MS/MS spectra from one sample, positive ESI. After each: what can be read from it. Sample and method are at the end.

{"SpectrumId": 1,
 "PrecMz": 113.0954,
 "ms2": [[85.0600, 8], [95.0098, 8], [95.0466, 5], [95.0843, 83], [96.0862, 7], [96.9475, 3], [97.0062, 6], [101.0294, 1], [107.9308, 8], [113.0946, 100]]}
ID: Precursor loses H2O to 95.0843. Low-mass fragments fit 95.0843 C7H11+. RT = 2.7 min

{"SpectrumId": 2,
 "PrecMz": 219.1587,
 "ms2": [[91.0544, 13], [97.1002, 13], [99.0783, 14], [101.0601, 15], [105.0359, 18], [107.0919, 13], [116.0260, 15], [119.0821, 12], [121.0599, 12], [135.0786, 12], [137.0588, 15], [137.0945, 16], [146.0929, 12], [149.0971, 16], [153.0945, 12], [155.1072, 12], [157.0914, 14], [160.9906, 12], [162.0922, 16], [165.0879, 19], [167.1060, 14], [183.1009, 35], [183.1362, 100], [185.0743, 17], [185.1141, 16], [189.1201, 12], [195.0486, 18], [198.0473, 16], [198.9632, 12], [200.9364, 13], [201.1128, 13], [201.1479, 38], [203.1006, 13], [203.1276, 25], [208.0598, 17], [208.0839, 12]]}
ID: Ion formula probably C11H23O4+. Much of the strong signal is not assigned to this ion. RT = 2.4 min

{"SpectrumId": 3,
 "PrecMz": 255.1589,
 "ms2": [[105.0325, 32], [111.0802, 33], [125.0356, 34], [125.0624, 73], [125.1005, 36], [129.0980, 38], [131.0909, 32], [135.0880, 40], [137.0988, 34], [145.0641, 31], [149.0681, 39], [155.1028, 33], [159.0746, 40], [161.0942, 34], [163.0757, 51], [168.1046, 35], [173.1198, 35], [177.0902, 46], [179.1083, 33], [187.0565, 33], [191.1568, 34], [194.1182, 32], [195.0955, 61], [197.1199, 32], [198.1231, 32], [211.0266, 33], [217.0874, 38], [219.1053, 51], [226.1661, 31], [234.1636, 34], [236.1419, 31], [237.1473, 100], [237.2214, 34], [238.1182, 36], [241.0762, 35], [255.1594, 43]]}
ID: Ion formula probably C14H23O4+. Much of the strong signal is not assigned to this ion. RT = 2.8 min

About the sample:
Source: Homo sapiens
Mass spectrometer: maXis
Preparation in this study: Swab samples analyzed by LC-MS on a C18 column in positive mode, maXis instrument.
Method: C18 column, positive mode, maXis
Material: skin swab, foot
Project: Surferbiome London
Keywords: surferbiome, american gut
